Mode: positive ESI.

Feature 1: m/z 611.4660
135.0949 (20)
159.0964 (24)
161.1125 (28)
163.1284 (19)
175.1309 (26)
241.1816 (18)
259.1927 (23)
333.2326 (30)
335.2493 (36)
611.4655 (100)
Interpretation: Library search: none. No confident formula. RT 8.4 min.

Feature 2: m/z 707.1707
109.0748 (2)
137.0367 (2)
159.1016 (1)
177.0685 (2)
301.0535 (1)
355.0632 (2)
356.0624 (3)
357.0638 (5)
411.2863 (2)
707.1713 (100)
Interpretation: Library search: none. No confident formula. By mass alone: 159.1016 C8H15O3+. RT 9.2 min.

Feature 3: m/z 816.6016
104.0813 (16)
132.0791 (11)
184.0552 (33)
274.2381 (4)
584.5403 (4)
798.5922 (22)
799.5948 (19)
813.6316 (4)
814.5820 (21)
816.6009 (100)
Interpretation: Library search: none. No confident formula. By mass alone: 104.0813 C3H10N3O+. RT 9.5 min.

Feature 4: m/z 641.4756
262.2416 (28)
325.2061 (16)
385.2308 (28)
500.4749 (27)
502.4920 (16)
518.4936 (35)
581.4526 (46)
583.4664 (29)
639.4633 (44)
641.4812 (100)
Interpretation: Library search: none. No confident formula. Mass differences fit C2H4O2 to 581.4526. RT 10.1 min.

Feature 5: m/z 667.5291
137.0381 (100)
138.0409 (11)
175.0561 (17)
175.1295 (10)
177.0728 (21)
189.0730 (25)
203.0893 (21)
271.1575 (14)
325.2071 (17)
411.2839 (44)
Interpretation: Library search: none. No confident formula. RT 9.9 min.

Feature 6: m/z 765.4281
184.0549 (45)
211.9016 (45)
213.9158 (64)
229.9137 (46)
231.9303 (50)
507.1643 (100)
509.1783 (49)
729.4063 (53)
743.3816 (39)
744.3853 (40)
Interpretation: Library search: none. No confident formula. Mass differences fit 2 H2O to 729.4063. RT 9.0 min.

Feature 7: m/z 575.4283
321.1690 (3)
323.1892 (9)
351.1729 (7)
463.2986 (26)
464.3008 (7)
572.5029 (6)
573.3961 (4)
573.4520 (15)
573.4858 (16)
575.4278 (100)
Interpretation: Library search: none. No confident formula. RT 10.4 min.

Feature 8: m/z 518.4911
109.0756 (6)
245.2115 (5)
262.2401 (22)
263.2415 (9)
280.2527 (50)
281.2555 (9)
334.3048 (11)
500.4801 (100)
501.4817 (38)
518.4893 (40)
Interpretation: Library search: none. No confident formula. Mass differences fit H2O to 500.4801. By mass alone: 109.0756 C6H9N2+. RT 9.0 min.

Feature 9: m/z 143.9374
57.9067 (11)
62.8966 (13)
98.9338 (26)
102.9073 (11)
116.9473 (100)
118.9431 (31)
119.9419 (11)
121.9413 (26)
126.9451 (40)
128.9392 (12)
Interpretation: Reads as inorganic or metal-containing ion. RT 12.3 min.

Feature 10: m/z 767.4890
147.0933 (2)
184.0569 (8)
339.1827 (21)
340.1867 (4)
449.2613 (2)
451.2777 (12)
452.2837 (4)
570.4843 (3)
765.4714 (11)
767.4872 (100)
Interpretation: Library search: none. No confident formula. RT 7.7 min.

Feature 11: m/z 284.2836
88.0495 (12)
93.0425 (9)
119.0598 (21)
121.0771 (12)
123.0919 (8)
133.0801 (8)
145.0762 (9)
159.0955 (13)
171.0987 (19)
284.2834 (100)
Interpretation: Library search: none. No confident formula. RT 7.9 min.

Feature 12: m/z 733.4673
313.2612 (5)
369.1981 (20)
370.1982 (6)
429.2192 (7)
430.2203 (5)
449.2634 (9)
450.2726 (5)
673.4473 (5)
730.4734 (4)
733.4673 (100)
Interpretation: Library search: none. No confident formula. RT 8.8 min.

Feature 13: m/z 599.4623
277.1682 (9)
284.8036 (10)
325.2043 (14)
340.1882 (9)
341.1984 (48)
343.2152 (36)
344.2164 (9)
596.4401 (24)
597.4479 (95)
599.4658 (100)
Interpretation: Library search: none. Formula candidates: C33H63N2O7+ (score 0.27, explains 48%). RT 9.8 min.

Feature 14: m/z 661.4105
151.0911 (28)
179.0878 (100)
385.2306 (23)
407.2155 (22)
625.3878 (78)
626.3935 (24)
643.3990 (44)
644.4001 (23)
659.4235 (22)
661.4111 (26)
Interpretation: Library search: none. No confident formula. Mass differences fit H2O to 643.3990, 2 H2O to 625.3878. RT 6.8 min.

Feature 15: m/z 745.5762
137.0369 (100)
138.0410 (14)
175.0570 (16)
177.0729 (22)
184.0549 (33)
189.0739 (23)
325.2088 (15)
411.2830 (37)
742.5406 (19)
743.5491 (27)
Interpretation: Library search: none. No confident formula. RT 9.9 min.

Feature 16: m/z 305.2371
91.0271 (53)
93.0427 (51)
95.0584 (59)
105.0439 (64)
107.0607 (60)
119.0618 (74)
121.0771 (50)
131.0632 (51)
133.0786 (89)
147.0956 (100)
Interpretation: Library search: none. No confident formula. RT 7.5 min.

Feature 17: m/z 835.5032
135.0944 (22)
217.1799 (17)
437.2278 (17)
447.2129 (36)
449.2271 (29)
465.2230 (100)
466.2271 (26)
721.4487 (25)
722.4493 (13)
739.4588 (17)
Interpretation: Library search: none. No confident formula. RT 6.6 min.

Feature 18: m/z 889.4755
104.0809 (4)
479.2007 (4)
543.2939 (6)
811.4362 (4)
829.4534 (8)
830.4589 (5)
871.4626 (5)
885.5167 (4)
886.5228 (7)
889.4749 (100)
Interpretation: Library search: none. No confident formula. Mass differences fit H2O to 871.4626, C2H4O2 to 829.4534. RT 6.6 min.

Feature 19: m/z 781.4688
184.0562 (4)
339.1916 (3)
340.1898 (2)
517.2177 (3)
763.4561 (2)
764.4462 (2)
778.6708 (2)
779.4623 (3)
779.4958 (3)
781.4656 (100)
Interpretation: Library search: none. No confident formula. Mass differences fit H2O to 763.4561. RT 8.3 min.

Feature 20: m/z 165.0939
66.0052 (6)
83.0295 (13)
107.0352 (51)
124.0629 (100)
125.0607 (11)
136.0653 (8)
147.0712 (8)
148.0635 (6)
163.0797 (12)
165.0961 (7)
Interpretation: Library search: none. No confident formula. RT 12.2 min.

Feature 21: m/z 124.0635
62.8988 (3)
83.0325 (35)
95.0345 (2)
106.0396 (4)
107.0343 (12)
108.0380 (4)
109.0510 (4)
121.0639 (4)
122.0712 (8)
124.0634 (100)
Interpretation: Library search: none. No confident formula. By mass alone: 109.0510 C4H5N4+. RT 12.2 min.

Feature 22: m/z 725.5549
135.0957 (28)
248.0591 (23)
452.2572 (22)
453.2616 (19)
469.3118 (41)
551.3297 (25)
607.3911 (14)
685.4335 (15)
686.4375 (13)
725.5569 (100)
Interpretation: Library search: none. No confident formula. RT 10.5 min.

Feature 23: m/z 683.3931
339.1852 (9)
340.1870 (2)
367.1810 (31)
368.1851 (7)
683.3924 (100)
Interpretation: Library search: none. Formula candidates: C38H55N2O9+ (score 0.11, explains 94%). RT 6.5 min.

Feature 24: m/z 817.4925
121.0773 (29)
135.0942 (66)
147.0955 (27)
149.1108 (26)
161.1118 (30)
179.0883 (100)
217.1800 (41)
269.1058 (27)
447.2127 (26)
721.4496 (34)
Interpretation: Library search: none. No confident formula. RT 7.2 min.

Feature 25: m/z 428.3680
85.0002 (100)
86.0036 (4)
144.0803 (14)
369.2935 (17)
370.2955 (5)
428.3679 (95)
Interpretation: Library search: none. No confident formula. Mass differences fit C3H9N to 369.2935. By mass alone: 144.0803 C10H10N+. RT 6.7 min.

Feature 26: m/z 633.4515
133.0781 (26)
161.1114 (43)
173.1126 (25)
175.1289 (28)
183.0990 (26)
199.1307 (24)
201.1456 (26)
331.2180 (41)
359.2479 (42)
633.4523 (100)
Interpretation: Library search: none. No confident formula. RT 8.1 min.

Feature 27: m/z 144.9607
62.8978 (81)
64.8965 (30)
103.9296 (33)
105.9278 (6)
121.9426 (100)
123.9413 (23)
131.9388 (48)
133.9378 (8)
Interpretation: Reads as inorganic or metal-containing ion. RT 12.2 min.

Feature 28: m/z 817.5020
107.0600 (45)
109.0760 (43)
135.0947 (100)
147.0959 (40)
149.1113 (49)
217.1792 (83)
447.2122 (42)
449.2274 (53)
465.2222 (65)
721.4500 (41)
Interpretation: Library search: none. No confident formula. By mass alone: 109.0760 C6H9N2+, 107.0600 C6H7N2+. RT 7.0 min.

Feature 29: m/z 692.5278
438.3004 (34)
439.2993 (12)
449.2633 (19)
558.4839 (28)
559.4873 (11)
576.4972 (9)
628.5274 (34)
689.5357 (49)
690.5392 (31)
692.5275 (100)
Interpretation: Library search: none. No confident formula. RT 10.2 min.

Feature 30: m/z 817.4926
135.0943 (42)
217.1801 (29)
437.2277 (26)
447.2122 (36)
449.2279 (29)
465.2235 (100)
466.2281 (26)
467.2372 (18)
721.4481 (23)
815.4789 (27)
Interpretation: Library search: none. No confident formula. RT 6.6 min.

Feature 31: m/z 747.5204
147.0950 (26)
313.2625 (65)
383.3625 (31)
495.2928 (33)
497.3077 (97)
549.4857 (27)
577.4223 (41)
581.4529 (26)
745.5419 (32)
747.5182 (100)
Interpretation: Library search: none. No confident formula. RT 10.3 min.

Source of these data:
Organism: Sarcophyton glaucum
Instrument: maXis
Extract: dichloromethane-methanol (1:1)
Latitude and longitude as deposited: 7.18 N, 134.36 E
Genotype: clade F
Method: C18 reverse phase, ESI positive, maXis
Material: soft coral tissue, dried
Dataset: Sarcophyton coral samples from Palau
